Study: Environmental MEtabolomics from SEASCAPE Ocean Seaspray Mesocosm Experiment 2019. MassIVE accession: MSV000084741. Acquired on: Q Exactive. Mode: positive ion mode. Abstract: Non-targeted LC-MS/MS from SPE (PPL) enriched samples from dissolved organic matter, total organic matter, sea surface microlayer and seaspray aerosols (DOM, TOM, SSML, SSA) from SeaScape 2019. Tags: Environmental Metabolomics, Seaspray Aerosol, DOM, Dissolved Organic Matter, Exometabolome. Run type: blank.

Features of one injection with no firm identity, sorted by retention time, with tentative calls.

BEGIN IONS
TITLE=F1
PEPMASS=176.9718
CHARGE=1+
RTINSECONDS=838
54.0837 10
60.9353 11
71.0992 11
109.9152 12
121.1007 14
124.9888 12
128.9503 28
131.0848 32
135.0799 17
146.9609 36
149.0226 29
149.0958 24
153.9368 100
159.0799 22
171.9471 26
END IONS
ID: Mass differences fit CH2O to 146.9609. No confident formula. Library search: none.

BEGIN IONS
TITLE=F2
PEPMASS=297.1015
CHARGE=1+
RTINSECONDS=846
56.9593 5
122.0710 100 C6H8N3+
148.0428 4 C5H10NO2S+
161.9655 5
172.0181 5 C5H6N3O2S+
172.8970 4
183.2374 5
268.9447 4
269.1067 11 C11H17N4O2S+
269.8603 5
297.1011 34 C12H17N4O3S+ precursor
END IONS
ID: Ion formula probably C12H17N4O3S+. Confidence 0.78.

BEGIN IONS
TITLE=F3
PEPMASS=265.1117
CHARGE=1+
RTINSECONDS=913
68.0483 3
70.0540 4
99.9487 4
113.8644 4
116.0523 7 C5H10NS+
122.0710 71 C6H8N3+
123.0788 49 C6H9N3+•
149.0221 4
157.0593 4
167.0920 7 C7H11N4O+
167.1109 4
203.1268 7
205.0844 5
220.0898 20 C11H14N3S+
228.9096 3
235.1609 4
237.1166 23 C11H17N4S+
247.1325 6
251.0735 3
252.9614 4
263.0570 4
265.1112 100 C12H17N4OS+ precursor
END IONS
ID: Ion formula probably C12H17N4OS+. Confidence 0.80.

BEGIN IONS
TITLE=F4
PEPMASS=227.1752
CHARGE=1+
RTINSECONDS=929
96.0798 6 C6H10N+
100.1117 100 C6H14N+
114.0904 5 C6H12NO+
209.1644 41 C12H21N2O+
221.9054 5
227.1749 86 C12H23N2O2+ precursor
END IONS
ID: C12H23N2O2+; most likely C12H22N2O2 as [M+H]+. No structure assigned. Confidence 0.82.
Chance of each structure for C12H22N2O2 [M+H]+: 0.37 1,8-diazacyclotetradecane-2,7-dione, O=C1CCCCC(=O)NCCCCCCN1; 0.63 not listed

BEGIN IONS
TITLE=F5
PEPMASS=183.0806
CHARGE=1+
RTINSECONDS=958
98.9837 10
105.0332 100 C7H5O+
127.0141 7
183.0795 24 C13H11O+ precursor
END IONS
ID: Ion formula probably C13H11O+. This spectrum alone may not be enough to confirm it. Confidence 0.70.
Chance of each structure for C13H10O [M+H]+: 0.52 Benzophenone, O=C(c1ccccc1)c1ccccc1; 0.03 1-phenylhepta-3,5-diyn-1-one, CC#CC#CCC(=O)c1ccccc1; 0.45 not listed

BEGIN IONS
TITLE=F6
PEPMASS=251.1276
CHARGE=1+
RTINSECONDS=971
55.0064 5
57.0695 23 C4H9+
80.9468 6
81.0689 17 C6H9+
83.0486 5 C5H7O+
97.0645 25 C6H9O+
102.0476 5
135.0427 9
135.1158 8 C10H15+
149.0597 38 C9H9O2+
149.1311 13
159.1166 22 C12H15+
161.1303 5
163.1097 10
167.0688 8
167.0918 5
177.1271 100 C12H17O+
187.1113 5 C13H15O+
191.1057 5 C12H15O2+
193.0479 12
195.0648 45 C10H11O4+
205.1218 51 C13H17O2+
206.0985 12
223.1534 13
224.0908 10
230.7951 5
239.9642 5
251.1261 61 C14H19O4+ precursor
END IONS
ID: C14H19O4+; most likely C14H18O4 as [M+H]+. No structure assigned. Confidence 0.86.
Chance of each structure for C14H18O4 [M+H]+: 0.08 CC1=C(C)C2(C)OC1(C)C1(C)C(=O)OC(=O)C21C; 0.05 3,6-ditert-butylfuro[3,2-b]furan-2,5-dione, CC(C)(C)C1=C2OC(=O)C(C(C)(C)C)=C2OC1=O; 0.03 C=CC1(C)COC(=O)C12OC(C(C)CC)=CC2=O; 0.84 not listed

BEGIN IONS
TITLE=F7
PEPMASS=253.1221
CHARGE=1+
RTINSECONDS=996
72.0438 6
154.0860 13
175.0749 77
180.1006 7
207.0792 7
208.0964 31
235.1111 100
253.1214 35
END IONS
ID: Mass differences fit H2O to 235.1111, C6H6 to 175.0749. Small ions: 72.0438 C3H6NO+. No confident formula. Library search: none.

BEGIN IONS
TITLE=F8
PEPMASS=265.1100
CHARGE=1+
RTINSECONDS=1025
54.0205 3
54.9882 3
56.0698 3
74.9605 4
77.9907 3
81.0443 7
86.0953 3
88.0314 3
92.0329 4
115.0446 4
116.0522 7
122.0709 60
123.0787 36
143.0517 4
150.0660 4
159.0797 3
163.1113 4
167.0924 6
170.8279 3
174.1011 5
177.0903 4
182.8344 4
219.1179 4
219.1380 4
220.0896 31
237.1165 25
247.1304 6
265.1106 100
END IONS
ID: Small ions: 167.0924 C7H11N4O+, 163.1113 C11H15O+, 159.0797 C11H11O+, 122.0709 C6H8N3+, 81.0443 C4H5N2+. No confident formula. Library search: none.

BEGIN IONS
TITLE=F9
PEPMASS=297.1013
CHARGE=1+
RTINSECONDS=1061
122.0711 100 C6H8N3+
158.1965 4
188.1184 8 C11H14N3+
190.8204 4
251.1427 5
269.1059 13 C11H17N4O2S+
297.1015 40 C12H17N4O3S+ precursor
END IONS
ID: Ion formula probably C12H17N4O3S+. Confidence 0.78.

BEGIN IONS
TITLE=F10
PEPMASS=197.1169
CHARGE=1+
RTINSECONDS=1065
61.9484 6
94.9919 7
100.9576 5
106.0051 6
107.0843 22 C8H11+
133.1007 27 C10H13+
135.1164 36 C10H15+
138.0651 7
149.8832 5
151.0745 8 C9H11O2+
151.1103 7
161.0954 40 C11H13O+
169.0997 10
179.1062 100 C11H15O2+
197.1154 67 C11H17O3+ precursor
END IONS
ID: Tentatively Loliolide, CC1(C)CC(O)CC2(C)OC(=O)C=C12 or a related isomer (C11H16O3, [M+H]+). Confidence 0.53.
Chance of each structure for C11H16O3 [M+H]+: 0.40 Loliolide, CC1(C)CC(O)CC2(C)OC(=O)C=C12; 0.60 not listed

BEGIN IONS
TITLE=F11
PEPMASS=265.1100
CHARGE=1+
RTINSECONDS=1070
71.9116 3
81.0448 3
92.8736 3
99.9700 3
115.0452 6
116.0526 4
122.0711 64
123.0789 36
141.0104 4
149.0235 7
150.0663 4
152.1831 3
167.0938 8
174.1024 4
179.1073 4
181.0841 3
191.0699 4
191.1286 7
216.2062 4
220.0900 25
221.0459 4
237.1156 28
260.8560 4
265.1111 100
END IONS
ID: Mass differences fit CO to 237.1156. Small ions: 174.1024 C10H12N3+, 122.0711 C6H8N3+, 81.0448 C4H5N2+. No confident formula. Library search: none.

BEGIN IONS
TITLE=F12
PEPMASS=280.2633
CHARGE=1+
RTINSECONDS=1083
67.0537 19 C5H7+
69.0695 23 C5H9+
81.0696 51 C6H9+
83.0852 39 C6H11+
93.0693 18 C7H9+
95.0853 66 C7H11+
97.1010 36 C7H13+
100.0749 19 C5H10NO+
107.0847 19 C8H11+
109.1010 61 C8H13+
114.0907 21 C6H12NO+
119.0847 17 C9H11+
121.1012 25 C9H13+
123.1167 37 C9H15+
133.1011 32 C10H13+
135.1169 23 C10H15+
137.0952 15 C9H13O+
147.1167 30 C11H15+
149.1322 26 C11H17+
151.1482 24 C11H19+
161.1328 23
163.1478 29 C12H19+
175.1469 16
189.1624 19
221.2260 16 C16H29+
245.2263 100 C18H29+
263.2369 99 C18H31O+
280.2632 53 C18H34NO+ precursor
END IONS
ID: Likely the lipid FA 18:2 amide (C18H33NO, [M+H]+). Confidence 0.78.

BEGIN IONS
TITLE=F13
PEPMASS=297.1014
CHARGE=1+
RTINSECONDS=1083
122.0710 100 C6H8N3+
205.1451 4 C11H17N4+
269.1060 9 C11H17N4O2S+
297.1019 34 C12H17N4O3S+ precursor
END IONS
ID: Ion formula probably C12H17N4O3S+. Confidence 0.78.

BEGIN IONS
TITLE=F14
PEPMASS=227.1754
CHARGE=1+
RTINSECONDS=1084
83.0852 4 C6H11+
100.1117 100 C6H14N+
209.1649 35 C12H21N2O+
227.1751 95 C12H23N2O2+ precursor
END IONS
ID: C12H23N2O2+; most likely C12H22N2O2 as [M+H]+. No structure assigned. Confidence 0.82.
Chance of each structure for C12H22N2O2 [M+H]+: 0.37 1,8-diazacyclotetradecane-2,7-dione, O=C1CCCCC(=O)NCCCCCCN1; 0.63 not listed

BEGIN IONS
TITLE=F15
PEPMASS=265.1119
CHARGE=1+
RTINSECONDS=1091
54.9129 3
59.9861 3
76.9700 4
77.8937 4
95.9792 4
103.0001 4
105.0153 4
115.0447 10
116.0526 12 C5H10NS+
121.9603 4
122.0710 81 C6H8N3+
123.0789 48 C6H9N3+•
149.0240 5
150.0660 8 C7H8N3O+
167.0934 7 C7H11N4O+
176.8403 4
177.0910 5
187.1078 7
194.9035 4
202.8224 4
214.0512 4
220.0897 28 C11H14N3S+
237.1157 31 C11H17N4S+
239.0722 5
265.1104 100 C12H17N4OS+ precursor
END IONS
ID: Ion formula probably C12H17N4OS+. Confidence 0.80.

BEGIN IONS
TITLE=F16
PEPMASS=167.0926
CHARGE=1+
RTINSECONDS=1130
81.0444 8 C4H5N2+
100.9089 2
107.0852 2
122.0710 36 C6H8N3+
123.0694 2
128.8945 2
139.0976 45 C6H11N4+
140.0815 7 C6H10N3O+
150.0642 4
157.9046 2
167.0932 100 C7H11N4O+ precursor
END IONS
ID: C7H11N4O+; most likely C7H10N4O as [M+H]+. No structure assigned. Confidence 0.85.
Chance of each structure for C7H10N4O [M+H]+: 0.36 4-amino-5-formamidomethyl-2-methylpyrimidine, Cc1ncc(CNC=O)c(N)n1; 0.64 not listed

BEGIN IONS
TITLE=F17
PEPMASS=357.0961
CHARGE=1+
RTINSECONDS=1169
221.1068 4 C15H13N2+
235.1222 4 C16H15N2+
236.1306 90 C16H16N2+•
263.1524 7
278.1779 22 C19H22N2+•
299.0174 23 C15H12BrN2+
314.0411 100 C16H15BrN2+•
315.0491 69 C16H16BrN2+
342.0693 12
357.0909 5
END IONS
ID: Ion formula probably C19H22BrN2+. Confidence 0.61.

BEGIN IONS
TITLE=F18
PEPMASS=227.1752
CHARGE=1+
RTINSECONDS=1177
100.1116 99 C6H14N+
114.0912 5 C6H12NO+
209.1645 37 C12H21N2O+
227.1749 100 C12H23N2O2+ precursor
END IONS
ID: C12H23N2O2+; most likely C12H22N2O2 as [M+H]+. No structure assigned. Confidence 0.81.
Chance of each structure for C12H22N2O2 [M+H]+: 0.37 1,8-diazacyclotetradecane-2,7-dione, O=C1CCCCC(=O)NCCCCCCN1; 0.63 not listed

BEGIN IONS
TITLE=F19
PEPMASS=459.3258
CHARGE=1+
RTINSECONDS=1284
50.0607 2
51.0193 2
52.9456 2
54.9680 2
59.0690 1
110.0332 2
171.0805 2 C12H11O+
177.1271 32 C12H17O+
181.8237 2
201.1272 2 C14H17O+
207.9703 2
213.1271 4 C15H17O+
227.1429 4 C16H19O+
229.1569 2
239.1424 6 C17H19O+
247.0827 2
258.1464 2
269.1905 6
283.2073 4
291.0778 2
295.2059 12 C21H27O+
347.1396 5
347.2003 6 C24H27O2+
357.0116 2
403.2616 8 C28H35O2+
410.0503 2
440.4669 2
459.3251 100 C32H43O2+ precursor
END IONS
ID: Ion formula probably C32H43O2+. Confidence 0.53.
Chance of each structure for C32H42O2 [M+H]+: 0.15 Cc1cc(Cc2cc(Cc3cc(C)cc(C(C)(C)C)c3O)c(C)cc2C)c(O)c(C(C)(C)C)c1; 0.06 Cc1cc(C)c(Cc2cc(C(C)(C)C)cc(C)c2O)cc1Cc1cc(C(C)(C)C)cc(C)c1O; 0.79 not listed
